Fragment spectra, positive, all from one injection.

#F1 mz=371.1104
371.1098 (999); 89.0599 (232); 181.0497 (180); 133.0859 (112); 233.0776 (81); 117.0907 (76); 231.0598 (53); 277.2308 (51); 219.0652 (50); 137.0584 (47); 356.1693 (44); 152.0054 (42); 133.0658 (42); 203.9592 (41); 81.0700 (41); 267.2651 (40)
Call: C18H20NaO7+; most likely C18H20O7 as [M+Na]+. No structure assigned. A better scan would help confirm this. (p = 0.88). Retention time: 3.3 min.
Peak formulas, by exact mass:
81.0700 C6H9+
89.0599 C4H9O2+
117.0907 C6H13O2+
133.0658 C9H9O+
133.0859 C6H13O3+
181.0497 C9H9O4+
219.0652 C12H11O4+
233.0776 C11H14NaO4+
371.1098 C18H20NaO7+ precursor

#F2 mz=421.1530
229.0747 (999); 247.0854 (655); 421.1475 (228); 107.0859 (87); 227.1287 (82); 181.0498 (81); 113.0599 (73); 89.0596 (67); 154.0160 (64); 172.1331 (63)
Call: Fragments with one fitting formula: 172.1331 C9H18NO2+, 113.0599 C6H9O2+, 107.0859 C8H11+, 89.0596 C4H9O2+. No confident formula. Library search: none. Retention time: 3.1 min.

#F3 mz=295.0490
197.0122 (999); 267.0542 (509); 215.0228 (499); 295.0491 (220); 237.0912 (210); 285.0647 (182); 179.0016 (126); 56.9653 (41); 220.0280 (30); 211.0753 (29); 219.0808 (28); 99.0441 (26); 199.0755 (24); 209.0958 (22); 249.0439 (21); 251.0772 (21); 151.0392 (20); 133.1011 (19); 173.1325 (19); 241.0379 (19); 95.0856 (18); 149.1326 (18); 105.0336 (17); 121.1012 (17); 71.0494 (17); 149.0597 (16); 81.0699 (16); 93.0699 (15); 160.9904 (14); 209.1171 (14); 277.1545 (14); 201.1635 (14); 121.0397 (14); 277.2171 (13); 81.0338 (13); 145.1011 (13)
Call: Reads as metal adduct ion. A better scan would help confirm this. (p = 0.81). Retention time: 3.1 min.

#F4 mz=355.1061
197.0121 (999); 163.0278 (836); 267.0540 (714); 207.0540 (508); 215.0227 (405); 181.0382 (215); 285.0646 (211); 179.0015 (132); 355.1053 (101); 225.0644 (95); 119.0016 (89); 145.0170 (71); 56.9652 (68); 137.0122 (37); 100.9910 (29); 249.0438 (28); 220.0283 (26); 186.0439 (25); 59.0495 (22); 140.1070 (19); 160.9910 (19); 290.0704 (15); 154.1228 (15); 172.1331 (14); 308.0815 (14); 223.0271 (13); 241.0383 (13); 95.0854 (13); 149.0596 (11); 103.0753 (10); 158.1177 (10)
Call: Reads as metal adduct ion. (p = 0.88). Retention time: 3.1 min.

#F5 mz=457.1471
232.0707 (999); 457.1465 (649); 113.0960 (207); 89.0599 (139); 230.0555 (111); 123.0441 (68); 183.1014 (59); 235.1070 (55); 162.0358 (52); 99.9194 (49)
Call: C22H26NaO9+; most likely C22H26O9 as [M+Na]+. No structure assigned. (p = 0.87). Retention time: 3.2 min.
Ranked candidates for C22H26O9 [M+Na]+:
COc1cc(C(=O)C(CO)Oc2c(OC)cc(C=CCO)cc2OC)cc(OC)c1O (in silico) 12%
COc1cc(C(O)C(CO)Oc2c(OC)cc(C=CCO)cc2OC)cc2c1OCO2 (in silico) 5%
something else 83%
Peak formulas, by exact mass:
89.0599 C4H9O2+
113.0960 C7H13O+
123.0441 C7H7O2+
183.1014 C10H15O3+
230.0555 C11H11NaO4+•
232.0707 C11H13NaO4+•
457.1465 C22H26NaO9+ precursor

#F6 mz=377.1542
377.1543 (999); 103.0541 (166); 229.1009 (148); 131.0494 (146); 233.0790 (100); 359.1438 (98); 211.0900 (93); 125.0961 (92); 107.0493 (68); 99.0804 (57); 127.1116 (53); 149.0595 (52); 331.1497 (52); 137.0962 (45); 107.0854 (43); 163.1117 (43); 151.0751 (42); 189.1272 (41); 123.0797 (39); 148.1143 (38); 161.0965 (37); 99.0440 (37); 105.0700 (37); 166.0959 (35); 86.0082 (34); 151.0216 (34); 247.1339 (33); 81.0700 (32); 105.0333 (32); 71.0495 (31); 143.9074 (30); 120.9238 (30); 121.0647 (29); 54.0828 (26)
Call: Neutral losses: H2O to 359.1438, CH2O2 to 331.1497. Tentative formulas, best first: C27H21O2+ (76% of fragment height). Assuming C27H21O2+: peaks explained: 359.1438 C27H19O+, 229.1009 C18H13+, 161.0965 C11H13O+, 151.0751 C9H11O2+, 149.0595 C9H9O2+, 131.0494 C9H7O+, 123.0797 C8H11O+, 121.0647 C8H9O+, 107.0854 C8H11+, 107.0493 C7H7O+, 105.0700 C8H9+, 105.0333 C7H5O+, 103.0541 C8H7+, 99.0440 C5H7O2+, 81.0700 C6H9+, 71.0495 C4H7O+. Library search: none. Retention time: 3.2 min.

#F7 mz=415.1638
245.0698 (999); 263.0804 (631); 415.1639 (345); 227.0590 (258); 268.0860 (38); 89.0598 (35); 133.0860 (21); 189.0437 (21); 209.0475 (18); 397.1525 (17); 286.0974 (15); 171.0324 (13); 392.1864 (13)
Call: No confident formula. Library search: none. Retention time: 2.9 min.

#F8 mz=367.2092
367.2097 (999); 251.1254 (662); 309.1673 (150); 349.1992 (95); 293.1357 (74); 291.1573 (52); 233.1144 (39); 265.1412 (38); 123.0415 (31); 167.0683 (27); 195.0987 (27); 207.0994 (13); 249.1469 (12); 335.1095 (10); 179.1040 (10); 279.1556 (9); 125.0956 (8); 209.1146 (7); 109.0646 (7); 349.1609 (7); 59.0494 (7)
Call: C18H32NaO6+; most likely C18H32O6 as [M+Na]+. No structure assigned. (p = 0.88). Retention time: 3.2 min.
Peak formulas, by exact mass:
123.0415 C5H8NaO2+
167.0683 C7H12NaO3+
195.0987 C9H16NaO3+
233.1144 C12H18NaO3+
251.1254 C12H20NaO4+
265.1412 C13H22NaO4+
291.1573 C15H24NaO4+ loss of C3H8O2
293.1357 C14H22NaO5+ loss of C4H10O
309.1673 C15H26NaO5+ loss of C3H6O
349.1992 C18H30NaO5+ loss of H2O
367.2097 C18H32NaO6+ precursor

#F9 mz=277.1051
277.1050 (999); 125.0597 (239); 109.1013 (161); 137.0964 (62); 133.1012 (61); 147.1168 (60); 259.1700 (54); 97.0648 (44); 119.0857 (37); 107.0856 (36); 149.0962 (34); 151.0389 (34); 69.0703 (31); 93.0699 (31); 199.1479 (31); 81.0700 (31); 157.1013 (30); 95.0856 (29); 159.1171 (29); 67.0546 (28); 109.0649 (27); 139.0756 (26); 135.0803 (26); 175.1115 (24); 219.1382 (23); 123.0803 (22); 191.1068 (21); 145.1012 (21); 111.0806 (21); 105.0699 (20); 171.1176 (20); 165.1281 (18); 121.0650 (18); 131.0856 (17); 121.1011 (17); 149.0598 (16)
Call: C13H18NaO5+; most likely C13H18O5 as [M+Na]+. No structure assigned. (p = 0.80). Retention time: 3.1 min.
Peak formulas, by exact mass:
67.0546 C5H7+
69.0703 C5H9+
81.0700 C6H9+
93.0699 C7H9+
95.0856 C7H11+
97.0648 C6H9O+
105.0699 C8H9+
107.0856 C8H11+
109.0649 C7H9O+
109.1013 C8H13+
111.0806 C7H11O+
119.0857 C9H11+
121.0650 C8H9O+
121.1011 C9H13+
123.0803 C8H11O+
125.0597 C7H9O2+
131.0856 C10H11+
133.1012 C10H13+
135.0803 C9H11O+
137.0964 C9H13O+
139.0756 C8H11O2+
145.1012 C11H13+
147.1168 C11H15+
149.0598 C9H9O2+
149.0962 C10H13O+
151.0389 C8H7O3+
157.1013 C12H13+
159.1171 C12H15+
165.1281 C11H17O+
175.1115 C12H15O+
191.1068 C12H15O2+ loss of CH3NaO3
277.1050 C13H18NaO5+ precursor

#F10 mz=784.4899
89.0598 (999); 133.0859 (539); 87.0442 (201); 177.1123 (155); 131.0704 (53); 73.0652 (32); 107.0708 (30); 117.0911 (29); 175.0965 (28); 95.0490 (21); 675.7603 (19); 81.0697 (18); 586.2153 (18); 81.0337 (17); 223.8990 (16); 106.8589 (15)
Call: [M+NH4]+ of C34H70O18, probably HO-PEG17-OH, OCCOCCOCCOCCOCCOCCOCCOCCOCCOCCOCCOCCOCCOCCOCCOCCOCCO. Likely class: Organooxygen compounds. (p = 0.87). Retention time: 3.0 min.
Ranked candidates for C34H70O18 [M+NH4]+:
HO-PEG17-OH, OCCOCCOCCOCCOCCOCCOCCOCCOCCOCCOCCOCCOCCOCCOCCOCCOCCO 87%
something else 13%
Peak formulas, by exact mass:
87.0442 C4H7O2+
89.0598 C4H9O2+ from *CCOCCO
131.0704 C6H11O3+
133.0859 C6H13O3+ from *CCOCCOCCO
177.1123 C8H17O4+ from *CCOCCOCCOCCO

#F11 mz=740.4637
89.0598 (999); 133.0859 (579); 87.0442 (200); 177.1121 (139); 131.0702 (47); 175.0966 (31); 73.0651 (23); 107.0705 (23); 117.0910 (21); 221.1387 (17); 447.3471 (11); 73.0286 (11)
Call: [M+NH4]+ of C32H66O17, probably HO-PEG16-OH, OCCOCCOCCOCCOCCOCCOCCOCCOCCOCCOCCOCCOCCOCCOCCOCCO. Likely class: Organooxygen compounds. (p = 0.84). Retention time: 2.9 min.
Ranked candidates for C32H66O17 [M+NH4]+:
HO-PEG16-OH, OCCOCCOCCOCCOCCOCCOCCOCCOCCOCCOCCOCCOCCOCCOCCOCCO 84%
something else 16%
Peak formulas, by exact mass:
87.0442 C4H7O2+
89.0598 C4H9O2+ from *CCOCCO
131.0702 C6H11O3+
133.0859 C6H13O3+ from *CCOCCOCCO
177.1121 C8H17O4+ from *CCOCCOCCOCCO

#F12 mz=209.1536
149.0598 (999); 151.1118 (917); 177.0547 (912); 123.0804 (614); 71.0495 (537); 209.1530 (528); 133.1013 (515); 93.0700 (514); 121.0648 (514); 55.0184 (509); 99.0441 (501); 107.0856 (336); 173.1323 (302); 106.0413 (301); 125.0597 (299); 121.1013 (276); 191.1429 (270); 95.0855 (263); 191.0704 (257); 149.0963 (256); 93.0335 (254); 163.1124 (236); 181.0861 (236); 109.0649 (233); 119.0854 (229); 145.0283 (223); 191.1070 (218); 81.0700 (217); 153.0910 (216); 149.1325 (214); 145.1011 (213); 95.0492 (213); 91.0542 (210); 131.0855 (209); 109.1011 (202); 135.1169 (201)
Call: The ion is C13H21O2+. (p = 1.00). Retention time: 3.2 min.
Peak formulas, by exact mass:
55.0184 C3H3O+
71.0495 C4H7O+
81.0700 C6H9+
91.0542 C7H7+
93.0335 C6H5O+
93.0700 C7H9+
95.0492 C6H7O+
95.0855 C7H11+
99.0441 C5H7O2+
106.0413 C7H6O+•
107.0856 C8H11+
109.0649 C7H9O+
109.1011 C8H13+
119.0854 C9H11+ loss of C4H10O2
121.0648 C8H9O+ loss of C5H12O
121.1013 C9H13+ loss of C4H8O2
123.0804 C8H11O+ loss of C5H10O
125.0597 C7H9O2+ loss of C6H12
131.0855 C10H11+ loss of C3H10O2
133.1013 C10H13+ loss of C3H8O2
135.1169 C10H15+ loss of C3H6O2
145.1011 C11H13+ loss of C2H8O2
149.0963 C10H13O+ loss of C3H8O
149.1325 C11H17+ loss of C2H4O2
151.1118 C10H15O+ loss of C3H6O
153.0910 C9H13O2+ loss of C4H8
163.1124 C11H15O+ loss of C2H6O
173.1323 C13H17+ loss of 2 H2O
191.1429 C13H19O+ loss of H2O
209.1530 C13H21O2+ precursor

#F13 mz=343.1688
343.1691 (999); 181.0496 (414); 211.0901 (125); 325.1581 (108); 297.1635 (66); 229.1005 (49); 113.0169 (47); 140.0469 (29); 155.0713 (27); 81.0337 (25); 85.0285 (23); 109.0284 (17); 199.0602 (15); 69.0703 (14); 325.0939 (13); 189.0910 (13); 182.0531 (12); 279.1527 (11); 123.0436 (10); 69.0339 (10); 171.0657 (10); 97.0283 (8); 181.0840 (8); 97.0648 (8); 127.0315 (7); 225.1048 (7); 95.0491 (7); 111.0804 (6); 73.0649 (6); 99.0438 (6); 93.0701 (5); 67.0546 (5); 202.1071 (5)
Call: Ion formula probably C16H27N2O4S+. (p = 0.61). Retention time: 3.2 min.
Peak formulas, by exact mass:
81.0337 C5H5O+
85.0285 C4H5O2+
109.0284 C6H5O2+
113.0169 C4H5N2S+
155.0713 C8H11O3+
181.0496 C9H9O4+
211.0901 C10H15N2OS+
229.1005 C10H17N2O2S+
297.1635 C15H25N2O2S+ loss of CH2O2
325.1581 C16H25N2O3S+ loss of H2O
343.1691 C16H27N2O4S+ precursor

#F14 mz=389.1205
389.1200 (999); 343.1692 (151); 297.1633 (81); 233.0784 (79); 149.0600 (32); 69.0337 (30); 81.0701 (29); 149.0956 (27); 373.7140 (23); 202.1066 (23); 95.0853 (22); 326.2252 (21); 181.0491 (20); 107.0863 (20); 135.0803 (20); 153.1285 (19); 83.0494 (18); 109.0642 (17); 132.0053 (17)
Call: Ion formula probably C18H22NaO8+. A better scan would help confirm this. (p = 0.74). Retention time: 3.2 min.
Peak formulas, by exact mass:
69.0337 C4H5O+
81.0701 C6H9+
83.0494 C5H7O+
95.0853 C7H11+
107.0863 C8H11+
109.0642 C7H9O+
135.0803 C9H11O+
149.0600 C9H9O2+
149.0956 C10H13O+
181.0491 C9H9O4+
233.0784 C11H14NaO4+
389.1200 C18H22NaO8+ precursor

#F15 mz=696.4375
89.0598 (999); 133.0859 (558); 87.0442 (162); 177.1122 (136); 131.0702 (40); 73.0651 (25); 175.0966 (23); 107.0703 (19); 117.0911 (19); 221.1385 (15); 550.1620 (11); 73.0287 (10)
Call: [M+NH4]+ of C30H62O16, probably HO-PEG15-OH, OCCOCCOCCOCCOCCOCCOCCOCCOCCOCCOCCOCCOCCOCCOCCO. (p = 0.89). Retention time: 2.9 min.
Ranked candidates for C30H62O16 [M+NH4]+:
HO-PEG15-OH, OCCOCCOCCOCCOCCOCCOCCOCCOCCOCCOCCOCCOCCOCCOCCO 89%
something else 11%
Peak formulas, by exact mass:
87.0442 C4H7O2+
89.0598 C4H9O2+ from *CCOCCO
133.0859 C6H13O3+ from *CCOCCOCCO
177.1122 C8H17O4+ from *CCOCCOCCOCCO

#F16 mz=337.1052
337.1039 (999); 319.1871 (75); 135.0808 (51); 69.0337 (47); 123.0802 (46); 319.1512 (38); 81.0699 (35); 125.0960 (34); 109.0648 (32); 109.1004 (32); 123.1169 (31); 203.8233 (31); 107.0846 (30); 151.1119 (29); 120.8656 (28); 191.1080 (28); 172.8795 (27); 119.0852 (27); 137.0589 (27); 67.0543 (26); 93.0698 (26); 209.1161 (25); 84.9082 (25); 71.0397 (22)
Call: C18H18NaO5+; most likely C18H18O5 as [M+Na]+. No structure assigned. This ion alone may not settle the call. (p = 0.72). Retention time: 3.3 min.
Peak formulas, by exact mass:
67.0543 C5H7+
69.0337 C4H5O+
81.0699 C6H9+
93.0698 C7H9+
107.0846 C8H11+
109.0648 C7H9O+
109.1004 C8H13+
119.0852 C9H11+
123.0802 C8H11O+
125.0960 C8H13O+
135.0808 C9H11O+
137.0589 C8H9O2+
151.1119 C10H15O+
337.1039 C18H18NaO5+ precursor

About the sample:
Organism: Homo sapiens
MS platform: Q Exactive
Run details: method: C18 reverse phase, positive ESI, Q Exactive; clinical group: Staphylococcus aureus device infection; time: day 8; treatment: bacteriophage therapy with antibiotics; material: skin swab; extract: ethanol-water (1:1)
Project: Bacteriophage
MassIVE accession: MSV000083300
